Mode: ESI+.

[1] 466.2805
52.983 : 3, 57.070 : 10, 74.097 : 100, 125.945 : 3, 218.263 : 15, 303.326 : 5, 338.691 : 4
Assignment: By mass alone: 74.097 C4H12N+, 57.070 C4H9+. Candidate ion formulas, none certain: C25H40NO7+, score 0.43. Retention 8.0 min.

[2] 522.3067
57.071 : 10 (C4H9+), 73.505 : 4, 74.097 : 100 (C4H12N+), 217.531 : 24, 303.345 : 6
Assignment: Best ion formula, uncertain: C28H44NO8+. (p = 0.53). Retention 8.1 min.

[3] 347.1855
107.085 : 9 (C8H11+), 157.101 : 9 (C12H13+), 186.104 : 13 (C13H14O+•), 187.076 : 71 (C12H11O2+), 218.111 : 29, 219.102 : 67 (C13H15O3+), 269.153 : 25, 273.149 : 9 (C17H21O3+), 283.169 : 12, 301.180 : 18 (C19H25O3+)
311.163 : 9, 315.159 : 100 (C19H23O4+), 329.174 : 14, 347.186 : 79 (precursor)
Assignment: Likely formula C20H26O5 ([M+H]+, ion C20H27O5+). (p = 0.88). Retention 8.0 min.
Ranked candidates for C20H26O5 [M+H]+: 15% COC(=O)C1(C)CCCC2(C)c3cc(OC)c(C(=O)O)cc3CCC12; 8% COC(=O)c1cc(O)cc2c1CCC1C(C)(C(=O)OC)CCCC21C; 7% COC(=O)c1cc2c(cc1O)C1(C)CCCC(C)(C(=O)OC)C1CC2; 5% COC(=O)c1cc2c(cc1OC)C1CCCC(C)(C(=O)OC)C1CC2; 65% something else

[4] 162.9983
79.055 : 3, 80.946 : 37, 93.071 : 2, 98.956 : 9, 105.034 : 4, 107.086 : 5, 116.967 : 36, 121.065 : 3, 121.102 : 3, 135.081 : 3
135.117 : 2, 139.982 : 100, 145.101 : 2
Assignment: Reads as inorganic or metal-containing ion. A better scan would help confirm this. (p = 0.78). Retention 8.3 min.

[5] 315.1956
57.071 : 8 (C4H9+), 95.086 : 8 (C7H11+), 159.117 : 9 (C12H15+), 171.117 : 9 (C13H15+), 187.113 : 10 (C13H15O+), 197.132 : 8 (C15H17+), 209.133 : 10 (C16H17+), 213.128 : 8 (C15H17O+), 251.180 : 9 (C19H23+), 269.154 : 11 (C18H21O2+)
269.187 : 8, 297.150 : 9, 297.183 : 39, 315.196 : 100 (precursor)
Assignment: Composition C20H27O3+; not identified further. (p = 0.99). Retention 8.1 min.

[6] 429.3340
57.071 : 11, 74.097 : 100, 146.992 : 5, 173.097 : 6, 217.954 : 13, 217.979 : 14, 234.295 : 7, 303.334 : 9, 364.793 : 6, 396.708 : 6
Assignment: By mass alone: 74.097 C4H12N+, 57.071 C4H9+. Retention 8.0 min.

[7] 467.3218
53.936 : 5, 53.979 : 5, 59.050 : 6 (C3H7O+), 69.042 : 5, 74.097 : 43, 75.100 : 8, 101.060 : 100 (C5H9O2+), 244.108 : 6, 303.320 : 8, 459.412 : 5
Assignment: Best ion formula, uncertain: C23H47O9+. This ion alone may not settle the call. (p = 0.84). Retention 8.0 min.

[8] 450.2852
57.070 : 12 (C4H9+), 68.884 : 4, 74.097 : 100 (C4H12N+), 303.321 : 8, 384.828 : 4
Assignment: Best ion formula, uncertain: C25H40NO6+. A better scan would help confirm this. (p = 0.70). Retention 8.2 min.

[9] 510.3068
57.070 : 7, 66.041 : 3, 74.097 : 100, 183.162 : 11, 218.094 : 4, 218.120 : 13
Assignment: By mass alone: 74.097 C4H12N+, 57.070 C4H9+. Retention 8.0 min.

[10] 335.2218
95.086 : 11 (C7H11+), 109.102 : 13 (C8H13+), 121.101 : 16 (C9H13+), 123.117 : 12 (C9H15+), 147.117 : 16 (C11H15+), 173.096 : 42 (C12H13O+), 175.112 : 17 (C12H15O+), 207.138 : 11 (C13H19O2+), 215.143 : 13 (C15H19O+), 218.099 : 22
219.102 : 52 (C13H15O3+), 243.210 : 18, 271.206 : 100 (C19H27O+), 289.217 : 46 (C19H29O2+)
Assignment: Likely formula C20H30O4 ([M+H]+, ion C20H31O4+). (p = 0.86). Retention 8.2 min.

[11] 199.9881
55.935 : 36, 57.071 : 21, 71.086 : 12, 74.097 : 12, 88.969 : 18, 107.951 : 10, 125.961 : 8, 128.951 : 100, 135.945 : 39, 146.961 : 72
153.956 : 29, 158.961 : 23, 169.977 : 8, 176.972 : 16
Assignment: Reads as inorganic or metal-containing ion. (p = 0.80). Retention 7.9 min.

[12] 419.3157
57.071 : 52 (C4H9+), 71.086 : 100 (C5H11+), 74.097 : 42, 85.102 : 63 (C6H13+), 95.086 : 10 (C7H11+), 105.069 : 6 (C8H9+), 149.023 : 86 (C8H5O3+), 188.816 : 6, 197.131 : 6, 207.935 : 7
224.226 : 7, 361.132 : 6
Assignment: Likely formula C26H42O4 ([M+H]+, ion C26H43O4+). (p = 0.95). Retention 7.9 min.
Ranked candidates for C26H42O4 [M+H]+: 30% Diisononyl phthalate, CC(C)CCCCCCOC(=O)c1ccccc1C(=O)OCCCCCCC(C)C; 5% Bis(3,5,5-trimethylhexyl) phthalate, CC(CCOC(=O)c1ccccc1C(=O)OCCC(C)CC(C)(C)C)CC(C)(C)C; 3% bis(2,4-dimethylheptyl) benzene-1,2-dicarboxylate, CCCC(C)CC(C)COC(=O)c1ccccc1C(=O)OCC(C)CC(C)CCC; 62% something else

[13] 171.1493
55.055 : 9 (C4H7+), 69.070 : 6 (C5H9+), 72.045 : 88 (C3H6NO+), 83.086 : 25 (C6H11+), 89.071 : 100 (C3H9N2O+), 89.940 : 11, 100.113 : 3, 107.951 : 9, 125.961 : 9, 130.967 : 15
143.086 : 5, 148.977 : 41, 156.094 : 10, 171.149 : 97 (precursor)
Assignment: Likely formula C9H18N2O ([M+H]+, ion C9H19N2O+). (p = 0.88). Retention 8.0 min.
Ranked candidates for C9H18N2O [M+H]+: 49% 3-Cyclohexyl-1,1-dimethylurea, CN(C)C(=O)NC1CCCCC1; 51% something else

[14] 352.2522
57.071 : 9 (C4H9+), 58.065 : 2 (C3H8N+), 71.086 : 4 (C5H11+), 74.097 : 12 (C4H12N+), 84.081 : 13 (C5H10N+), 166.053 : 10 (C5H12NO3S+), 166.103 : 1, 184.064 : 28 (C5H14NO4S+), 303.332 : 2, 352.252 : 100 (precursor)
Assignment: Composition C17H38NO4S+; not identified further. (p = 0.99). Retention 8.1 min.
Ranked candidates for C17H37NO4S [M+H]+: 30% dodecyl-(2-hydroxy-3-sulfopropyl)-dimethylazanium, CCCCCCCCCCCC[N+](C)(C)CC(O)CS(=O)(=O)[O-]; 70% something else

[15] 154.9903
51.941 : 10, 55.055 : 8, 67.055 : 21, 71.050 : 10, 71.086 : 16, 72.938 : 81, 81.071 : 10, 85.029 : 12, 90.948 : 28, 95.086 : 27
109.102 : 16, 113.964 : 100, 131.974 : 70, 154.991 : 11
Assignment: Reads as inorganic or metal-containing ion. (p = 0.80). Retention 8.0 min.

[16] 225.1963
55.055 : 5 (C4H7+), 61.040 : 11, 77.954 : 4, 83.086 : 12 (C6H11+ (*C1CCCCC1)), 100.113 : 57 (C6H14N+ (*NC1CCCCC1)), 143.118 : 11 (C7H15N2O+ (*NC(=O)NC1CCCCC1)), 143.857 : 4, 169.102 : 7, 183.117 : 8, 189.880 : 4
190.062 : 5, 197.097 : 4, 197.133 : 6, 225.196 : 100 (precursor)
Assignment: [M+H]+ of C13H24N2O, probably Dicyclohexylurea, O=C(NC1CCCCC1)NC1CCCCC1. Likely class: Organic carbonic acids and derivatives. A better scan would help confirm this. (p = 0.79). Retention 7.9 min.
Ranked candidates for C13H24N2O [M+H]+: 79% Dicyclohexylurea, O=C(NC1CCCCC1)NC1CCCCC1; 21% something else

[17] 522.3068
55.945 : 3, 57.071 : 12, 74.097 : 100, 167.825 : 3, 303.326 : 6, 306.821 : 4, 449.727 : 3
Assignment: By mass alone: 74.097 C4H12N+. Candidate ion formulas, none certain: C28H44NO8+, score 0.18. Retention 8.0 min.

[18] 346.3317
57.071 : 6 (C4H9+), 70.066 : 7 (C4H8N+), 71.086 : 4 (C5H11+), 74.097 : 8 (C4H12N+), 88.076 : 16 (C4H10NO+), 102.092 : 13 (C5H12NO+), 150.111 : 2, 284.295 : 71 (C18H38NO+), 328.322 : 8 (C20H42NO2+), 346.332 : 100 (precursor)
Assignment: [M+H]+ of C20H43NO3; a weak lead is 2-[2-(2-hydroxyethoxy)ethyl-tetradecylamino]ethanol, CCCCCCCCCCCCCCN(CCO)CCOCCO or something close to it. (p = 0.53). Retention 8.1 min.
Ranked candidates for C20H43NO3 [M+H]+: 53% 2-[2-(2-hydroxyethoxy)ethyl-tetradecylamino]ethanol, CCCCCCCCCCCCCCN(CCO)CCOCCO; 47% something else

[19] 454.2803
57.070 : 10 (C4H9+), 74.097 : 100 (C4H12N+), 150.092 : 6 (C9H12NO+), 157.182 : 4, 166.939 : 4, 213.171 : 4, 263.741 : 4, 317.118 : 4
Assignment: Best ion formula, uncertain: C24H40NO7+. A better scan would help confirm this. (p = 0.72). Retention 8.0 min.

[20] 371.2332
57.071 : 9 (C4H9+), 74.097 : 76 (C4H12N+), 89.060 : 3, 109.101 : 4, 145.174 : 3, 181.065 : 100 (C13H9O+), 236.812 : 3, 279.837 : 3, 298.143 : 6, 328.691 : 3
371.231 : 4 (precursor)
Assignment: Best ion formula, uncertain: C22H31N2O3+. (p = 0.76). Retention 8.1 min.

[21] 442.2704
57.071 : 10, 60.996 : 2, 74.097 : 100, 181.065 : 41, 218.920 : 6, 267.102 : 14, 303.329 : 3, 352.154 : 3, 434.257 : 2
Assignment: Candidate ion formulas, none certain: C25H36N3O4+, score 0.84. If right, neutral C25H35N3O4, [M+H]+. Assuming C25H36N3O4+: main product ions: 267.102 C17H15O3+, 181.065 C13H9O+, 74.097 C4H12N+, 57.071 C4H9+. Retention 7.9 min.

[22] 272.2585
57.071 : 13 (C4H9+), 58.066 : 30 (C3H8N+), 68.063 : 1, 71.086 : 9 (C5H11+), 85.102 : 3 (C6H13+), 104.071 : 39 (C4H10NO2+), 152.962 : 1, 214.040 : 1, 220.786 : 1, 254.249 : 1
272.259 : 100 (precursor)
Assignment: [M+H]+ of C16H33NO2; probably 2-(Dodecyldimethylammonio)acetate, CCCCCCCCCCCC[N+](C)(C)CC(=O)[O-] or a near isomer. Likely class: Carboxylic acids and derivatives. (p = 0.82). Retention 8.1 min.
Ranked candidates for C16H33NO2 [M+H]+: 82% 2-(Dodecyldimethylammonio)acetate, CCCCCCCCCCCC[N+](C)(C)CC(=O)[O-]; 18% something else

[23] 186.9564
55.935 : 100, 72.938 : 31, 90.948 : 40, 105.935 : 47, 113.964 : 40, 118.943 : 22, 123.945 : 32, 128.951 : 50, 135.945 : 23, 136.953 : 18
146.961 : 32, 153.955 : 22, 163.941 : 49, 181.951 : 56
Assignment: Reads as inorganic or metal-containing ion. (p = 0.80). Retention 7.9 min.

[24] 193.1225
57.071 : 24 (C4H9+), 81.070 : 10 (C6H9+), 95.086 : 8 (C7H11+), 105.070 : 11 (C8H9+), 119.086 : 11 (C9H11+), 121.101 : 9 (C9H13+), 133.101 : 13 (C10H13+), 137.060 : 30 (C8H9O2+), 137.096 : 20 (C9H13O+), 147.117 : 18 (C11H15+)
169.974 : 10, 175.112 : 13 (C12H15O+), 175.148 : 9, 193.123 : 100 (precursor)
Assignment: Likely formula C12H16O2 ([M+H]+, ion C12H17O2+). (p = 0.74). Retention 8.1 min.

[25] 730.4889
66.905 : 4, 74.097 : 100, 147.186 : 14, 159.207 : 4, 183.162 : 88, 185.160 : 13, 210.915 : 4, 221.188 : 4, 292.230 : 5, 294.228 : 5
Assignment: By mass alone: 74.097 C4H12N+. Candidate ion formulas, none certain: C42H68NO9+, score 0.40. Retention 7.9 min.

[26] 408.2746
57.070 : 10 (C4H9+), 57.974 : 4, 74.097 : 100 (C4H12N+), 303.328 : 5
Assignment: Composition C23H38NO5+; not identified further. A better scan would help confirm this. (p = 0.91). Retention 7.9 min.
Ranked candidates for C23H34O5 [M+NH4]+: 14% Mevastatin, CCC(C)C(=O)OC1CCC=C2C=CC(C)C(CCC3CC(O)CC(=O)O3)C21; 86% something else

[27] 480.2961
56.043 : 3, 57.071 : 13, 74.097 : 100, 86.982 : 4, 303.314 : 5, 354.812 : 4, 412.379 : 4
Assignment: By mass alone: 74.097 C4H12N+. Candidate ion formulas, none certain: C26H42NO7+, score 0.19. Retention 8.0 min.

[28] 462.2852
57.071 : 12 (C4H9+), 74.097 : 100 (C4H12N+), 153.056 : 4 (C8H9O3+), 303.306 : 6, 303.342 : 8, 338.141 : 4
Assignment: Best ion formula, uncertain: C26H40NO6+. A better scan would help confirm this. (p = 0.88). Retention 8.1 min.

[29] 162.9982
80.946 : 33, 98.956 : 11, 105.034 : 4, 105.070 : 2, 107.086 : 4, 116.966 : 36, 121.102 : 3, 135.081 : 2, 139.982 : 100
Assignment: Reads as inorganic or metal-containing ion. (p = 0.80). Retention 7.9 min.

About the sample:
Source given for the study: environmental samples
Mass spectrometer: Q Exactive HF
Study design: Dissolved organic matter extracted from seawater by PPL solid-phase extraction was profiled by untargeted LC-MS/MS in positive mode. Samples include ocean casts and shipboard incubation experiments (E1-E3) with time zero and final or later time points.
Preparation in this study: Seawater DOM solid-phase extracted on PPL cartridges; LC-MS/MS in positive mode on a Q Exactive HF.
Setting: ocean cast 12
Method: LC-MS/MS positive mode, Q Exactive HF
Extract: PPL solid-phase extraction
Material: seawater dissolved organic matter
Title: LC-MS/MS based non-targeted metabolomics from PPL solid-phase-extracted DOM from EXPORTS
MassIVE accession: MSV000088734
